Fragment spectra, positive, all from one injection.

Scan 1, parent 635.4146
over 50%: 455.3479 [C30H47O3+ loss of C6H12O6]; 437.3431 | 15 to 50%: 456.3497; 438.3439; 409.3588; 247.1680 [C16H23O2+]; 207.1722 [C14H23O+]; 203.1801 [C15H23+]; 201.1625 [C15H21+]; 189.1628 [C14H21+] | up to 15%: 633.2661; 617.4214; 605.2886; 588.3348; 411.3597 [C29H47O+]; 410.3473; 347.1813; 337.1772 [C22H25O3+]; 287.2399; 282.0861; 234.1571; 231.2073; 229.1900; 217.1951 [C16H25+]; 215.2097; 213.1616 [C16H21+]; 204.1792; 202.1671; 191.1763; 187.1456 [C14H19+]; 173.1271; 163.1431; 163.0720; 145.0997 [C11H13+]; 133.1014 [C10H13+]; 81.0363
Call: Best ion formula, uncertain: C36H59O9+. Class: Prenol lipids. (p = 0.79). tR 5.9 min.
Chance of each structure for C36H58O9 [M+H]+: Hederoside B, CC1(C)CCC2(C(=O)O)CCC3(C)C(=CCC4C5(C)CCC(OC6OC(CO)C(O)C(O)C6O)C(C)(CO)C5CCC43C)C2C1, p=0.43; something else, p=0.57

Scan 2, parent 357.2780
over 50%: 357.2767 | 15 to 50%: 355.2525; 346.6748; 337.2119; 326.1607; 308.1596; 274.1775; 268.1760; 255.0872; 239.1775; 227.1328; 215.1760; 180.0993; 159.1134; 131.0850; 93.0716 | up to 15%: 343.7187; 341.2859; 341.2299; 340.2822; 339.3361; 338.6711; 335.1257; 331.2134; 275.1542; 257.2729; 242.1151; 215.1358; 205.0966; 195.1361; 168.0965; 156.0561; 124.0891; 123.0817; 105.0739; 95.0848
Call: Composition C24H37O2+; not identified further. This scan alone may not settle the call. Much of the strong signal is not assigned to this ion. tR 5.9 min.

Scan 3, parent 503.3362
over 50%: 485.3293; 467.3145 [C30H43O4+ loss of 2 H2O] | 15 to 50%: 503.3410; 486.3221; 468.3212; 449.3094; 439.3217 [C29H43O3+ loss of CH2O2 + H2O] | up to 15%: 501.3315; 487.3728; 469.3277; 455.3181 [C29H43O4+ loss of CH4O2]; 450.3105; 421.3022; 403.2687; 339.2216; 251.1650 [C15H23O3+]; 233.1533 [C15H21O2+]; 231.1351 [C15H19O2+]; 225.1579; 221.1545 [C14H21O2+]; 219.1395; 217.1914; 217.1560 [C15H21O+]; 215.1471; 203.1815; 203.1389; 187.1447; 187.1129; 185.1319 [C14H17+]; 177.1309; 175.1464 [C13H19+]; 173.1329 [C13H17+]; 161.1308 [C12H17+]; 147.1183; 133.0990; 95.0863 [C7H11+]
Call: Best ion formula, uncertain: C30H47O6+. (p = 0.88). tR 5.9 min.

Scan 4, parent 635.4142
over 50%: 456.3555; 455.3489 [C30H47O3+ loss of C6H12O6]; 437.3378 [C30H45O2+ loss of C6H14O7] | 15 to 50%: 438.3415; 409.3441 [C29H45O+]; 247.1683 [C16H23O2+]; 207.1713; 201.1634 [C15H21+]; 191.1778 [C14H23+]; 189.1627 [C14H21+] | up to 15%: 633.5127; 632.3122; 622.3110; 615.7725; 605.2880; 597.9582; 500.2613; 491.2228; 412.3596; 391.3383; 388.7119; 283.2464; 248.1485; 233.1538 [C15H21O2+]; 229.1927 [C17H25+]; 215.1808; 203.1773 [C15H23+]; 192.1853; 187.1497; 179.1454; 159.1168 [C12H15+]; 133.1037; 122.1052; 121.1006 [C9H13+]; 112.0853; 95.0859 [C7H11+]
Call: Ion C36H59O9+, likely [M+H]+ of C36H58O9; structure open. Class: Prenol lipids. (p = 0.80). tR 5.9 min.
Chance of each structure for C36H58O9 [M+H]+: Hederoside B, CC1(C)CCC2(C(=O)O)CCC3(C)C(=CCC4C5(C)CCC(OC6OC(CO)C(O)C(O)C6O)C(C)(CO)C5CCC43C)C2C1, p=0.22; hederagenin 28-O-glucopyranosyl ester, CC1(C)CCC2(C(=O)OC3OC(CO)C(O)C(O)C3O)CCC3(C)C(=CCC4C5(C)CCC(O)C(C)(CO)C5CCC43C)C2C1, p=0.07; something else, p=0.71

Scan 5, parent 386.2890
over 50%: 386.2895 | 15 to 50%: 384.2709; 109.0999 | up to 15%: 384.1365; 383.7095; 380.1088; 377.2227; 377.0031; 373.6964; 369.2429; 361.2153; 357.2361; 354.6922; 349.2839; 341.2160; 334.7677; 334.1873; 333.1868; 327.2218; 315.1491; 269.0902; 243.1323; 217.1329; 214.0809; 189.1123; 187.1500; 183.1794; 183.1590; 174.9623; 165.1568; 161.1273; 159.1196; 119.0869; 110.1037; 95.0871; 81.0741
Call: Best ion formula, uncertain: C21H40NO5+. tR 6.0 min.

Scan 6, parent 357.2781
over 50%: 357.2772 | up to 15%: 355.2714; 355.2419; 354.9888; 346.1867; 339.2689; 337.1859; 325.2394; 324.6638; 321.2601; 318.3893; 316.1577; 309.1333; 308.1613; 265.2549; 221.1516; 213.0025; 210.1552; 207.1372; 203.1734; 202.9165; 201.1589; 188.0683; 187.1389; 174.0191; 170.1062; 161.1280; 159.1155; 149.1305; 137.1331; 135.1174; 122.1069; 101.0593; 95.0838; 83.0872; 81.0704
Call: Best ion formula, uncertain: C24H37O2+. tR 6.0 min.

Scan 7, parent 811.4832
over 50%: 205.0697 [C8H13O6+] | 15 to 50%: 457.3695 [C30H49O3+]; 439.3550 [C30H47O2+]; 421.3482; 337.1172; 175.0590 [C7H11O5+]; 145.0472 | up to 15%: 811.4822 [precursor]; 808.6826; 608.7853; 607.4310; 572.3954; 553.4001; 525.3222 [C25H49O11+]; 493.3837; 458.3690; 440.3606; 416.2923; 409.3256 [C25H45O4+]; 219.1758; 207.1813; 206.0737; 205.1592 [C14H21O+]; 191.1808; 189.1648 [C14H21+]; 187.0601 [C8H11O5+]; 161.1259; 157.0461; 151.1133; 149.1302; 136.0735; 135.1193; 127.0404; 124.1176; 119.0798; 97.0288 [C5H5O2+]
Call: Ion C43H71O14+, likely [M+H]+ of C43H70O14; structure open. Class: Prenol lipids. (p = 0.89). tR 6.0 min.

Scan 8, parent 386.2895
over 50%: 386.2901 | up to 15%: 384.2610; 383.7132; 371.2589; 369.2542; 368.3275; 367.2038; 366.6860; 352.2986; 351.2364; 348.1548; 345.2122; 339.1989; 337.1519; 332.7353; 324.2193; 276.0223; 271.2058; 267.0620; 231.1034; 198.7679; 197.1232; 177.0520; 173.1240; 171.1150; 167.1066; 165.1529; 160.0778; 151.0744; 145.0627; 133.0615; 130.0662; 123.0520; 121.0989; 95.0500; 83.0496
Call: Best ion formula, uncertain: C21H40NO5+. This scan alone may not settle the call. tR 6.0 min.

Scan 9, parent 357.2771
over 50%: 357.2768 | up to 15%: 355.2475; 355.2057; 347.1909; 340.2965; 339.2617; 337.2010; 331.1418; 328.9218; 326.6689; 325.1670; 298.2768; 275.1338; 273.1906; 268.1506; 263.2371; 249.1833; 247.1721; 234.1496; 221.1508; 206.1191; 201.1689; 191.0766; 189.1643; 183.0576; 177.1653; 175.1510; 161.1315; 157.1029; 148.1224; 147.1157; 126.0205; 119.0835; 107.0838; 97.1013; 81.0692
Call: Best ion formula, uncertain: C24H37O2+. tR 6.0 min.

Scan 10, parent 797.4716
over 50%: 797.4692 [precursor]; 441.3721 [C30H49O2+] | 15 to 50%: 635.4080 [C36H59O9+ loss of C6H10O5]; 442.3719; 423.3662; 141.0188 [C6H5O4+] | up to 15%: 795.1866; 792.0081; 673.2569; 660.3414; 636.4178; 617.4146 [C40H57O5+ loss of C2H12O9]; 617.3753; 600.3944; 599.4078; 599.3765 [C32H55O10+ loss of C10H14O4]; 424.3688; 339.0907 [C12H19O11+]; 321.0774; 273.2518; 219.1737 [C15H23O+]; 217.1913; 215.1774 [C16H23+]; 207.1727 [C14H23O+]; 203.1792 [C15H23+]; 201.1590; 189.1687; 187.1472 [C14H19+]; 177.0365; 163.1484 [C12H19+]; 163.0607 [C6H11O5+]; 159.0275 [C6H7O5+]; 157.1014 [C12H13+]; 149.1313 [C11H17+]; 115.0416; 79.0387 [C2H7O3+]
Call: Tentatively Soyasaponin III, CC1(C)CC(O)C2(C)CCC3(C)C(=CCC4C5(C)CCC(OC6OC(C(=O)O)C(O)C(O)C6OC6OC(CO)C(O)C(O)C6O)C(C)(CO)C5CCC43C)C2C1 or a related isomer (C42H68O14, [M+H]+). This scan alone may not settle the call. (p = 0.51). tR 6.0 min.
Chance of each structure for C42H68O14 [M+H]+: Soyasaponin III, CC1(C)CC(O)C2(C)CCC3(C)C(=CCC4C5(C)CCC(OC6OC(C(=O)O)C(O)C(O)C6OC6OC(CO)C(O)C(O)C6O)C(C)(CO)C5CCC43C)C2C1, p=0.34; CC1(C)CC2C3=CCC4C5(C)CCC(OC6OC(C(=O)O)C(O)C(O)C6OC6OC(CO)C(O)C(O)C6O)C(C)(CO)C5CCC4(C)C3(C)CCC2(C)CC1O, p=0.12; something else, p=0.54

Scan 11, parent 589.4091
over 50%: 439.3564 [C30H47O2+ loss of C5H10O5] | 15 to 50%: 440.3633; 421.3440 [C30H45O+ loss of C5H12O6] | up to 15%: 586.2884; 577.8445; 577.7502; 571.4036; 551.3122; 551.2314; 458.3716; 457.3669 [C30H49O3+ loss of C5H8O4]; 441.3627; 423.3690; 422.3569; 403.3426; 303.1678; 286.2238; 277.2325; 255.2067; 245.1887 [C17H25O+]; 227.1752; 217.1581; 215.1765; 207.1744 [C14H23O+]; 205.1543; 199.1495; 171.1161; 162.1364; 161.1269; 149.1307; 133.0595; 121.0990; 119.0846; 111.0801 [C7H11O+]; 109.1006; 95.0824
Call: Ion C35H57O7+, likely [M+H]+ of C35H56O7; structure open. (p = 0.71). tR 6.0 min.

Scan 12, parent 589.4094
over 50%: 439.3577 [C30H47O2+ loss of C5H10O5]; 421.3462 [C30H45O+ loss of C5H12O6] | 15 to 50%: 440.3607; 423.3602 [C30H47O+ loss of C5H10O6]; 422.3541 | up to 15%: 587.3751; 587.2678; 571.3799; 535.3682; 525.6210; 500.4026; 457.3665 [C30H49O3+ loss of C5H8O4]; 451.3532 [C31H47O2+ loss of C4H10O5]; 441.3629; 424.3554; 409.3456 [C29H45O+ loss of C6H12O6]; 397.3136; 393.3531 [C29H45+ loss of C6H12O7]; 285.2082; 245.1901; 221.1907 [C15H25O+]; 207.1757; 203.1804 [C15H23+]; 201.1640 [C15H21+]; 199.1400; 195.1737 [C13H23O+]; 176.1535; 175.1471 [C13H19+]; 173.1310 [C13H17+]; 153.1249; 150.1362; 149.1298; 121.0990; 119.0835 [C9H11+]; 95.0850 [C7H11+]; 93.0702 [C7H9+]
Call: Ion C35H57O7+, likely [M+H]+ of C35H56O7; structure open. (p = 0.72). tR 6.1 min.

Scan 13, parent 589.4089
over 50%: 439.3585 [C30H47O2+ loss of C5H10O5] | 15 to 50%: 440.3572; 423.3601 [C30H47O+ loss of C5H10O6]; 421.3481 | up to 15%: 587.3183; 573.2852; 571.3962 [C35H55O6+ loss of H2O]; 457.3656 [C30H49O3+ loss of C5H8O4]; 441.3575 [C26H49O5+ loss of C9H8O2]; 439.2939; 423.2563; 422.3564; 409.3432 [C29H45O+ loss of C6H12O6]; 381.3148 [C27H41O+]; 313.2535 [C22H33O+]; 271.2057 [C19H27O+]; 245.1890 [C17H25O+]; 225.1656; 217.1600; 205.1974; 205.0893; 201.1576; 199.1465 [C15H19+]; 195.1678; 191.1849; 189.1623 [C14H21+]; 185.1308 [C14H17+]; 177.1599; 161.1289; 133.0999 [C10H13+]; 133.0493 [C5H9O4+]; 126.0944; 123.1154 [C9H15+]; 115.0392 [C5H7O3+]; 107.0542; 95.0884
Call: Ion C35H57O7+, likely [M+H]+ of C35H56O7; structure open. (p = 0.71). tR 6.1 min.

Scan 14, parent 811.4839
over 50%: 205.0708 [C8H13O6+] | 15 to 50%: 811.4777 [precursor]; 458.3768; 457.3648 [C30H49O3+]; 440.3577; 439.3579 [C30H47O2+]; 421.3424 [C30H45O+]; 337.1129 [C13H21O10+]; 247.0812 [C10H15O7+]; 187.0605 [C8H11O5+]; 169.0478 [C8H9O4+]; 127.0378 [C6H7O3+] | up to 15%: 692.7471; 679.4317; 664.4008; 507.8278; 479.3444; 455.3597; 441.3469 [C33H45+]; 422.3448; 417.2821 [C22H41O7+]; 409.3531; 321.2071 [C19H29O4+]; 319.1031 [C13H19O9+]; 301.0793; 233.1899 [C16H25O+]; 224.0648; 219.1759; 216.0938; 208.0755; 206.0714; 205.1907; 178.1658; 177.0562; 163.1458; 85.0287 [C4H5O2+]
Call: Best ion formula, uncertain: C43H71O14+. This scan alone may not settle the call. (p = 0.77). tR 6.1 min.

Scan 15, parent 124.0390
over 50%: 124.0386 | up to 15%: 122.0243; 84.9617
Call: Composition C6H6NO2+; not identified further. This scan alone may not settle the call. tR 6.1 min.

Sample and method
Sample origin: Mus musculus
MS platform: maXis
Preparation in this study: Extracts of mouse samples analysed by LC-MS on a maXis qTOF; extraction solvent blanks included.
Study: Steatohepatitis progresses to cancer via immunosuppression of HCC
